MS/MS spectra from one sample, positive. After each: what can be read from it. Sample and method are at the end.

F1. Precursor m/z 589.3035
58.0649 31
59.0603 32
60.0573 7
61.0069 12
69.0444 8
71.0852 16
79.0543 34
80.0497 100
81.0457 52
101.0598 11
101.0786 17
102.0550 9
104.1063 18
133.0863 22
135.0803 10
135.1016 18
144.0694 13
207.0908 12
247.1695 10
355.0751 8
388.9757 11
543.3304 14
By mass alone: 80.0497 C5H6N+, 79.0543 C6H7+, 59.0603 C2H7N2+.

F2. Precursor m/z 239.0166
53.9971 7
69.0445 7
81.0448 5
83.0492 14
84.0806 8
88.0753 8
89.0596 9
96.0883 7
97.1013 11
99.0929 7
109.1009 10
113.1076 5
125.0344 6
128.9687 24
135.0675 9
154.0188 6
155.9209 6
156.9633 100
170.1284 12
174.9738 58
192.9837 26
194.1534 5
By mass alone: 83.0492 C5H7O+.

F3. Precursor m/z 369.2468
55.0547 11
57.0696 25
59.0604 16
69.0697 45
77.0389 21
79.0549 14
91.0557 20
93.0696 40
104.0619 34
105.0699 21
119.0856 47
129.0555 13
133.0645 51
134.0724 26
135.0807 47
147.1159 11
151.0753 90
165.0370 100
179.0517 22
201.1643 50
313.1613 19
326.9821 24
By mass alone: 135.0807 C9H11O+, 119.0856 C9H11+, 69.0697 C5H9+. Formula candidates: C21H37O3S+ (score 0.19, explains 82%).

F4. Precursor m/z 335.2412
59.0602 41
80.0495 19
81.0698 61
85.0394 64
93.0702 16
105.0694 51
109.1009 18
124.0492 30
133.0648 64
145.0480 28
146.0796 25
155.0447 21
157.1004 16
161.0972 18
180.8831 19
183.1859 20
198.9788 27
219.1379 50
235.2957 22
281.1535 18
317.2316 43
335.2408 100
By mass alone: 105.0694 C8H9+, 85.0394 C3H5N2O+, 81.0698 C6H9+.

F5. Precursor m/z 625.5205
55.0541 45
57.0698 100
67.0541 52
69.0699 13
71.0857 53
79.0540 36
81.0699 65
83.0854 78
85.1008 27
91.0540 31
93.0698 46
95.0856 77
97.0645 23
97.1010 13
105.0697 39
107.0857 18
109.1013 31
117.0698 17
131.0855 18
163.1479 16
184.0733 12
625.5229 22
Likely formula C41H70O5 ([M+H-H2O]+, ion C41H69O4+).

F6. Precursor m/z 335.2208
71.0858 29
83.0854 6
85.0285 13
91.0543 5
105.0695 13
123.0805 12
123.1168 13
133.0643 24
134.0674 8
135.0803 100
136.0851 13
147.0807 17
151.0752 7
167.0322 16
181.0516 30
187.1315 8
By mass alone: 135.0803 C9H11O+, 123.1168 C9H15+, 71.0858 C5H11+.

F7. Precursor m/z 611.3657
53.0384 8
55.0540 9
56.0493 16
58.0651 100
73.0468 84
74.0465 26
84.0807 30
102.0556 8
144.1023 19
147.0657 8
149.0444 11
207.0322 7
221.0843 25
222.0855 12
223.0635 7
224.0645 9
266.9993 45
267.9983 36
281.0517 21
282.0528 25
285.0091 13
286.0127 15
By mass alone: 144.1023 C7H14NO2+, 84.0807 C5H10N+, 58.0651 C3H8N+.

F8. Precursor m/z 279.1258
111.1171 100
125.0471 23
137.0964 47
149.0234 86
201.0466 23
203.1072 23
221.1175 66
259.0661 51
By mass alone: 137.0964 C9H13O+, 111.1171 C8H15+.

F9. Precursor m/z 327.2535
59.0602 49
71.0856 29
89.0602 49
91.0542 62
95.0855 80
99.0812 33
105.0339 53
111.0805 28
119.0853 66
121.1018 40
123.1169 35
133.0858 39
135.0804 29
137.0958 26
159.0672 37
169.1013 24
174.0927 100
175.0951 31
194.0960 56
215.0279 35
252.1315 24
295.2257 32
Neutral losses: CH4O to 295.2257. Best ion formula, uncertain: C19H35O4+.

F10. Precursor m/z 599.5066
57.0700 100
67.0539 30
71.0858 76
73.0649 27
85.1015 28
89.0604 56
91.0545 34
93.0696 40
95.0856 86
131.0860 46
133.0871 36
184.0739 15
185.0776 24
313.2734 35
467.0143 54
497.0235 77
By mass alone: 95.0856 C7H11+, 71.0858 C5H11+, 57.0700 C4H9+.

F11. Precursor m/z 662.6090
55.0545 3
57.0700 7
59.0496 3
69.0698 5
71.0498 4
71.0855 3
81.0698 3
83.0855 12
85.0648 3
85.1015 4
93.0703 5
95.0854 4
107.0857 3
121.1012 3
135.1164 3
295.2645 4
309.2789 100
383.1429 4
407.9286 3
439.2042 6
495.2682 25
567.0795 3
Best ion formula, uncertain: C42H80NO4+.

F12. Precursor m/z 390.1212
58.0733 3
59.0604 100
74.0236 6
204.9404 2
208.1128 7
By mass alone: 74.0236 C2H4NO2+, 59.0604 C2H7N2+.

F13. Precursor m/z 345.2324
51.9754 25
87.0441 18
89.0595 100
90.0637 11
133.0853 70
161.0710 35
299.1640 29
By mass alone: 89.0595 C4H9O2+, 87.0441 C4H7O2+.

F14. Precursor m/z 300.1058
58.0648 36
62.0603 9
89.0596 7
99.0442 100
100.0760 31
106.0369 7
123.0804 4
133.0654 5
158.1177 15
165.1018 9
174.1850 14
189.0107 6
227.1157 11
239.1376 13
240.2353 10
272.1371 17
By mass alone: 100.0760 C5H10NO+, 99.0442 C5H7O2+, 58.0648 C3H8N+. Formula candidates: C11H19NNaO7+ (score 0.61, explains 63%); C17H18NO2S+ (score 0.32, explains 58%). The first would be C11H19NO7 as [M+Na]+.

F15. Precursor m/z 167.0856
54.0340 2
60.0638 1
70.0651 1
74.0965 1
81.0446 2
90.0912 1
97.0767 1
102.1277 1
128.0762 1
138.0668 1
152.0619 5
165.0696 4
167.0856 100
By mass alone: 90.0912 C4H12NO+, 74.0965 C4H12N+. Formula candidates: C5H15N2O2S+ (score 0.11, explains 73%).
